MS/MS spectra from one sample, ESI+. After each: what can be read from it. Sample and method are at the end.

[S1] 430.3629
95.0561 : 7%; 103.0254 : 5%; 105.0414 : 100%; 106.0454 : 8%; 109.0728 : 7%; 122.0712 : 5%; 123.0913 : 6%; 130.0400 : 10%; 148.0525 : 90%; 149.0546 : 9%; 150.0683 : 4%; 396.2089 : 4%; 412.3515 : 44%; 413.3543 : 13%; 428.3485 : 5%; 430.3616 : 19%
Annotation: Precursor loses H2O to 412.3515. By mass alone: 130.0400 C7H4N3+, 123.0913 C7H11N2+, 122.0712 C6H8N3+. It comes off at 6.2 min.

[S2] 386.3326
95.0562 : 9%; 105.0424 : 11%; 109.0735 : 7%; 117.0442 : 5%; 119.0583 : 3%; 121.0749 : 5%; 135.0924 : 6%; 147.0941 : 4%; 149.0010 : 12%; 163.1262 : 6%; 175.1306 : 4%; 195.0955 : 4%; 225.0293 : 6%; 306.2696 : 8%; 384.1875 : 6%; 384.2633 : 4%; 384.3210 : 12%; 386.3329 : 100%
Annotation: By mass alone: 117.0442 C7H5N2+. It comes off at 5.9 min.

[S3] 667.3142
465.2224 : 8% [C35H29O+]; 503.2415 : 17%; 521.2528 : 9%; 563.3013 : 29%; 564.3030 : 14%; 565.2449 : 11% [C33H33N4O5+]; 580.3032 : 42%; 581.3069 : 16%; 589.2810 : 14% [C36H37N4O4+ loss of C2H6O3]; 590.2844 : 8% [C33H40N3O7+ loss of C5H3N]; 607.2890 : 15%; 608.2949 : 10%; 621.3080 : 10% [C37H41N4O5+ loss of CH2O2]; 623.3225 : 11% [C37H43N4O5+ loss of CO2]; 649.3027 : 71% [C38H41N4O6+ loss of H2O]; 650.3056 : 34%; 651.3093 : 9%; 667.3130 : 100% [C38H43N4O7+ precursor]
Annotation: Ion formula probably C38H43N4O7+. It comes off at 5.8 min.

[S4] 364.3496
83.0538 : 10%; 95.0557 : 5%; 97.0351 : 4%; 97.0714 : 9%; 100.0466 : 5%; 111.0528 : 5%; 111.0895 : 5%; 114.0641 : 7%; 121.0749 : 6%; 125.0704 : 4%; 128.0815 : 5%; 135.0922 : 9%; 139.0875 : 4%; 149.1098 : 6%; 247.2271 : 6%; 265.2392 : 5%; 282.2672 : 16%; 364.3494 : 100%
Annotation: By mass alone: 135.0922 C8H11N2+, 128.0815 C5H10N3O+. It comes off at 5.8 min.

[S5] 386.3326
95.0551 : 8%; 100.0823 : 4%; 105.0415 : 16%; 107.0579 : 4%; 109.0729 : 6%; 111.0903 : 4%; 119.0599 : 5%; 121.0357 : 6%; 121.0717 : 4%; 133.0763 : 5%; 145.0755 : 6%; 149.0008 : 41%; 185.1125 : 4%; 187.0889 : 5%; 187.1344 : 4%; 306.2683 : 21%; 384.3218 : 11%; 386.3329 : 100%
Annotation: By mass alone: 145.0755 C9H9N2+, 133.0763 C8H9N2+, 119.0599 C7H7N2+. It comes off at 5.9 min.

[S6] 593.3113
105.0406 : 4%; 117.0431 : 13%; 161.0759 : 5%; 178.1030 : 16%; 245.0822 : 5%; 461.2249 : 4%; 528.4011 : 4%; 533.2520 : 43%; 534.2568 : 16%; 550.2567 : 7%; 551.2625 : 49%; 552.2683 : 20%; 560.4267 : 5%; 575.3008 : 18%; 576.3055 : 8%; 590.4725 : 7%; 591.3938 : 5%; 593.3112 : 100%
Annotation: Precursor loses H2O to 575.3008, C3H6 to 551.2625. It comes off at 5.5 min.

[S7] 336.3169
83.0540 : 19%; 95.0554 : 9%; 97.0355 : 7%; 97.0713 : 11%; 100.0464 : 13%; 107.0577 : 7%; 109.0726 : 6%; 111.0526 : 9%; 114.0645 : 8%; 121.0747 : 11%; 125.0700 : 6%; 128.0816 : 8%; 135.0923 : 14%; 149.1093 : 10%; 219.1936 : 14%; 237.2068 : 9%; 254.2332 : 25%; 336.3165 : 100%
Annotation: By mass alone: 135.0923 C8H11N2+, 128.0816 C5H10N3O+. It comes off at 5.3 min.

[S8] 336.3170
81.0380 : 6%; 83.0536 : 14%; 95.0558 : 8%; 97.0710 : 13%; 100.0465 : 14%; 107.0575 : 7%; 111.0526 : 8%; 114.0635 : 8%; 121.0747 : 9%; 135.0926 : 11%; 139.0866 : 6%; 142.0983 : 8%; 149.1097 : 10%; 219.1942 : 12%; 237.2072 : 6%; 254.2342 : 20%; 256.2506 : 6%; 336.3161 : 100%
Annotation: No confident match or formula. It comes off at 5.3 min.

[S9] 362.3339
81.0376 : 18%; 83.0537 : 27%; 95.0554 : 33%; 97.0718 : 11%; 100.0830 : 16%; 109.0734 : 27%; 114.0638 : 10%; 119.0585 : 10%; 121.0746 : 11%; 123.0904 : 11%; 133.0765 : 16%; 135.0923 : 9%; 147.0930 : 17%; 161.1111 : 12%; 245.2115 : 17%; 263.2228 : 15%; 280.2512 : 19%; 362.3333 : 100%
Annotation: By mass alone: 135.0923 C8H11N2+, 133.0765 C8H9N2+. It comes off at 5.2 min.

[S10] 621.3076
310.3000 : 9%; 477.9860 : 5%; 533.2522 : 7%; 535.2689 : 100% [C33H35N4O3+ loss of C4H6O2]; 536.2717 : 37%; 537.2752 : 7%; 540.0037 : 13%; 545.2536 : 10% [C34H33N4O3+ loss of C3H8O2]; 558.0156 : 4%; 605.2758 : 7% [C36H37N4O5+ loss of CH4]; 621.3068 : 70% [C37H41N4O5+ precursor]
Annotation: Ion formula probably C37H41N4O5+. Another ion of the same compound would help confirm this. It comes off at 5.3 min.

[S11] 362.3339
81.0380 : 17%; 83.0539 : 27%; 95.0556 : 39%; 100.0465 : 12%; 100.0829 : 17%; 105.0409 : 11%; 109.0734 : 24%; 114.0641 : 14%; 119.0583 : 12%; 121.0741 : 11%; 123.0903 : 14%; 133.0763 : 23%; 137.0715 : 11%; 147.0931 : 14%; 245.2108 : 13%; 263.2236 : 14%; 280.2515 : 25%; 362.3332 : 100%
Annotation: By mass alone: 137.0715 C7H9N2O+, 133.0763 C8H9N2+. It comes off at 5.3 min.

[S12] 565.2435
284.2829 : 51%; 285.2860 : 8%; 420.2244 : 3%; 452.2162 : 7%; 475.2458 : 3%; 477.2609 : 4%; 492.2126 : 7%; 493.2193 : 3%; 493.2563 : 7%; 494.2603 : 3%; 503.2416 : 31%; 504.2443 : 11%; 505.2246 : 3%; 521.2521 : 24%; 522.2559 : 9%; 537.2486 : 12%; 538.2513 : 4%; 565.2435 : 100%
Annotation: Precursor loses CO to 537.2486, CO2 to 521.2521. Candidate ion formulas, none certain: C24H41N2O11S+ (77% of fragment height). It comes off at 5.2 min.

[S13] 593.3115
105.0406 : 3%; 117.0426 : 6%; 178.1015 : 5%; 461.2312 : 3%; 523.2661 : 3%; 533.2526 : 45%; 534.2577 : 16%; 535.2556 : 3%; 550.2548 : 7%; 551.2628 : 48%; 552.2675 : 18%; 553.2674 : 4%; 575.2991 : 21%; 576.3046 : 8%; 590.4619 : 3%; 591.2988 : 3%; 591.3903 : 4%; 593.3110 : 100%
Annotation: Precursor loses H2O to 575.2991, C3H6 to 551.2628. Candidate ion formulas, none certain: C33H46NaO8+ (72% of fragment height). It comes off at 5.5 min.

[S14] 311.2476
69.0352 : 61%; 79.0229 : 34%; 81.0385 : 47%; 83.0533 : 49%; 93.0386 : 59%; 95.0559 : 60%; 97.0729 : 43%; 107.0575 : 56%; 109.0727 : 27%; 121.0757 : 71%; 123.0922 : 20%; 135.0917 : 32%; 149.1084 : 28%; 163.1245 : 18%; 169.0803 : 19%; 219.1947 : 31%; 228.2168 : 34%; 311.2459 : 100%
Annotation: By mass alone: 135.0917 C8H11N2+, 123.0922 C7H11N2+, 121.0757 C7H9N2+. It comes off at 6.2 min.

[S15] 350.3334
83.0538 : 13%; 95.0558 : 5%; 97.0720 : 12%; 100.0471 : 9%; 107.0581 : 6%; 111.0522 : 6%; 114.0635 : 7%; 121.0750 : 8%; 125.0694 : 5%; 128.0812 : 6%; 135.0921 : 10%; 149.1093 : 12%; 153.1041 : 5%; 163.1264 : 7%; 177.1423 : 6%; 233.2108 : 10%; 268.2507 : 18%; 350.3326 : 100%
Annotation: By mass alone: 135.0921 C8H11N2+, 128.0812 C5H10N3O+. It comes off at 5.5 min.

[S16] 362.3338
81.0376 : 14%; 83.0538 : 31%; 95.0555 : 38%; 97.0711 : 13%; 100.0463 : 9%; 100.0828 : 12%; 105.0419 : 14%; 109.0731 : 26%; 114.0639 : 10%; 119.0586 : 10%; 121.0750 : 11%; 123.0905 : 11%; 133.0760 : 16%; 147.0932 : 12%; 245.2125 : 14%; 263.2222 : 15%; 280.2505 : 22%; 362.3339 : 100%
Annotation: By mass alone: 133.0760 C8H9N2+. It comes off at 5.3 min.

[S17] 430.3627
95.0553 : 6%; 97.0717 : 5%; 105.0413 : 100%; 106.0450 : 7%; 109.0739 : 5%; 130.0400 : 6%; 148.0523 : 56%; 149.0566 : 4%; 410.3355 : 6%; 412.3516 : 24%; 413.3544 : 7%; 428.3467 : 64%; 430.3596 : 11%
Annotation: Precursor loses H2O to 412.3516. By mass alone: 130.0400 C7H4N3+. It comes off at 6.1 min.

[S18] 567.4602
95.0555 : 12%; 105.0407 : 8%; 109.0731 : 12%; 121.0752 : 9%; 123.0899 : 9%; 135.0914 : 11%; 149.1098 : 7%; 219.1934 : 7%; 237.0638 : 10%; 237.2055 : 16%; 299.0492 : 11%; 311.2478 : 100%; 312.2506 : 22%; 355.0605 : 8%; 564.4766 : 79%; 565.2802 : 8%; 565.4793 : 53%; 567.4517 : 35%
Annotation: By mass alone: 135.0914 C8H11N2+. It comes off at 6.2 min.

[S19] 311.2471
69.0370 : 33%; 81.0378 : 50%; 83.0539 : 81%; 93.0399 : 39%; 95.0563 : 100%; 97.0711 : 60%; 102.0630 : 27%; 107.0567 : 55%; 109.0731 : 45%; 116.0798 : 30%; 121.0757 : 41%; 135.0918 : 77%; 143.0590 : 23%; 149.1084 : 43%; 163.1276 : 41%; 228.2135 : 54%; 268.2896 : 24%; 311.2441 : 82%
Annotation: By mass alone: 135.0918 C8H11N2+, 121.0757 C7H9N2+. It comes off at 6.1 min.

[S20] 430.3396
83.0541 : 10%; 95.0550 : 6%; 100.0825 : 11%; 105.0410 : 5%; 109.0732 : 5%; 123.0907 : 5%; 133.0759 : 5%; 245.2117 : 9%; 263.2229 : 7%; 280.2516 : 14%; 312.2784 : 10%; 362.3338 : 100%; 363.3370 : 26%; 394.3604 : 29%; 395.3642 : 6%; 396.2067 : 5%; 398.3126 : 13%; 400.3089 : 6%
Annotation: Precursor loses CH4O to 398.3126. By mass alone: 133.0759 C8H9N2+. It comes off at 5.4 min.

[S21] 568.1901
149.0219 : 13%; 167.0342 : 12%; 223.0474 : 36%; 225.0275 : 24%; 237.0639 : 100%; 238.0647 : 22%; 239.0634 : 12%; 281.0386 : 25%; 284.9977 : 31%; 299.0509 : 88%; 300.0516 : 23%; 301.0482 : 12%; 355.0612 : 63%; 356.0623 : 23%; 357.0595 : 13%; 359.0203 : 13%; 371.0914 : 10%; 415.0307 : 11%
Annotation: No annotation. It comes off at 6.0 min.

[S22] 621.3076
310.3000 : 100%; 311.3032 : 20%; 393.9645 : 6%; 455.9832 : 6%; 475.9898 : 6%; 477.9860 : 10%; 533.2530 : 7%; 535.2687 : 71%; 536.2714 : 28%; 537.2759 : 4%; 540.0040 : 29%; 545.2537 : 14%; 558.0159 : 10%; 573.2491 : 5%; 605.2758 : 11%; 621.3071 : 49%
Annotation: Ion formula probably C37H41N4O5+. Another ion of the same compound would help confirm this. It comes off at 5.3 min.

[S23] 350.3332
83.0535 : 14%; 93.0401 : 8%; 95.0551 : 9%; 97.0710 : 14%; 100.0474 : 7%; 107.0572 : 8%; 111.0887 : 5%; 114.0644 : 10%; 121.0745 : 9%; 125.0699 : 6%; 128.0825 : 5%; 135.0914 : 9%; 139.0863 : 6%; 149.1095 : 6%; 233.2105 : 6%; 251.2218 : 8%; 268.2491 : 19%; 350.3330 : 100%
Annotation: By mass alone: 139.0863 C7H11N2O+, 135.0914 C8H11N2+. It comes off at 5.6 min.

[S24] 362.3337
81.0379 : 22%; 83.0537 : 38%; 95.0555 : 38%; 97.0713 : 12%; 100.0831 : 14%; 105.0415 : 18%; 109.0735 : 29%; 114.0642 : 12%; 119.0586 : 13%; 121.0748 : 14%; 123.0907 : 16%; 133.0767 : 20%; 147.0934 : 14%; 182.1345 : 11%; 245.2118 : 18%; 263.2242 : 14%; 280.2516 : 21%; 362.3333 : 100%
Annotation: Not annotated. It comes off at 5.3 min.

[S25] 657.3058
105.0421 : 6% [C4H6N2Na+]; 117.0445 : 3% [C7H5N2+]; 147.0923 : 3% [C9H11N2+]; 173.1116 : 3%; 283.2531 : 3%; 370.2422 : 3%; 402.1988 : 8% [C19H29N3NaO5+]; 404.1961 : 4% [C24H26N3O3+]; 539.2400 : 59% [C33H32N4NaO2+]; 540.2440 : 25%; 541.2434 : 4%; 654.4495 : 5%; 654.5493 : 3%; 655.3865 : 4%; 655.4387 : 10%; 655.5610 : 4%; 657.3050 : 100% [C38H42N4NaO5+ precursor]
Annotation: Ion formula probably C38H42N4NaO5+. Another ion of the same compound would help confirm this. It comes off at 6.1 min.

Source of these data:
Organism: Moorena bouillonii
Acquired on: impact HD
Study design: Crude extracts of field-collected -cultured Moorena bouillonii and related Lyngbya cyanobacteria from many tropical sites were profiled by LC-MS/MS for molecular networking. Samples include QC and analysis blanks; sites include shrimp-associated and non-associated collections.
Sample: material: cyanobacterial biomass; setting: Guam; latitude and longitude as deposited: 13.44 N, 144.64 E; extract: dichloromethane-methanol (2:1); shrimp association: shrimp
Title: Moorena bouillonii extracts
